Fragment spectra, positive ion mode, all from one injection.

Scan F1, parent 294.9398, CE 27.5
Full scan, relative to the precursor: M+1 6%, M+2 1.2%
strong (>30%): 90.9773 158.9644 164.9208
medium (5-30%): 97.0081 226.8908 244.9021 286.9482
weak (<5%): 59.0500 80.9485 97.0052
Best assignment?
Likely inorganic or metal-containing ion. A better scan would help confirm this. It comes off at 33.1 min.

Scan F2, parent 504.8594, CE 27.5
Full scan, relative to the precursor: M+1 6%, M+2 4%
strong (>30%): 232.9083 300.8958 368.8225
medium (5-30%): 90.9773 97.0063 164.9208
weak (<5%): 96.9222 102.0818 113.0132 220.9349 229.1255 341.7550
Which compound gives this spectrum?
Likely inorganic or metal-containing ion. It comes off at 33.1 min.

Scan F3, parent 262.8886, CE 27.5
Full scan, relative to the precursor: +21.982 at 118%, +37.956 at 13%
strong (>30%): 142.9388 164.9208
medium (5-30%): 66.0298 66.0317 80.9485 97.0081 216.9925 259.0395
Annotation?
Likely inorganic or metal-containing ion. It comes off at 33.1 min.

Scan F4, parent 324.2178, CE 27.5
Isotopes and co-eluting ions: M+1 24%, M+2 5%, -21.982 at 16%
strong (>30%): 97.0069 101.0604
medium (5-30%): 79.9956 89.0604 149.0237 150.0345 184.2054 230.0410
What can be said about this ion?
Composition C18H30NO4+; not identified further. A better scan would help confirm this. Some main peaks are unassigned, so the spectrum may be mixed. It comes off at 33.1 min.

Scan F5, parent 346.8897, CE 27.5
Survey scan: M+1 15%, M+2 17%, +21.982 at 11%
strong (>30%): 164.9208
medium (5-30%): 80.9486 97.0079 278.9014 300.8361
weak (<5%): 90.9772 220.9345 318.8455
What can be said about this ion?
Likely inorganic or metal-containing ion. It comes off at 33.1 min.

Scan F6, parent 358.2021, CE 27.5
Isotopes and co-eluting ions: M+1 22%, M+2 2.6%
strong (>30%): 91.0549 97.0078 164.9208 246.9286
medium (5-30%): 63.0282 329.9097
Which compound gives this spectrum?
Tentative composition C21H28NO4+. A better scan would help confirm this. Some main peaks are unassigned, so the spectrum may be mixed. It comes off at 33.1 min.

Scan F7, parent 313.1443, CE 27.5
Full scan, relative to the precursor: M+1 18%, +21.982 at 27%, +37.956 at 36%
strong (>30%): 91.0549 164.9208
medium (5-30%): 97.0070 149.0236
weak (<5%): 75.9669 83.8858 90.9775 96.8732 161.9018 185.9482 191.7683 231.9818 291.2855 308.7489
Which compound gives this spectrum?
[M+H]+ of C19H20O4; probably Benzyl butyl phthalate, CCCCOC(=O)c1ccccc1C(=O)OCc1ccccc1 or a near isomer. A better scan would help confirm this. It comes off at 33.1 min.
Candidates for C19H20O4 [M+H]+, with the chance of each: Benzyl butyl phthalate, CCCCOC(=O)c1ccccc1C(=O)OCc1ccccc1 (77%) | none of these (23%)

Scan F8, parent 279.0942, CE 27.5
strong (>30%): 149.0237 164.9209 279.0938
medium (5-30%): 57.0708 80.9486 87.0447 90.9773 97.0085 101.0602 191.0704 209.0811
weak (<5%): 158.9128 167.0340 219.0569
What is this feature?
Tentative composition C18H16OP+. Some main peaks are unassigned, so the spectrum may be mixed. The spectrum may be mixed. It comes off at 33.1 min.

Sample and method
Source: Homo sapiens
Instrument: Thermo Q Exactive Orbitrap
Run details: method: hexane phase; reversed phase C18; positive mode; material: Adipocyte spheroids; treatment: adipogenic differentiation cocktail; extract: hexane phase; strain: TERT-hWA; time: day 19
Data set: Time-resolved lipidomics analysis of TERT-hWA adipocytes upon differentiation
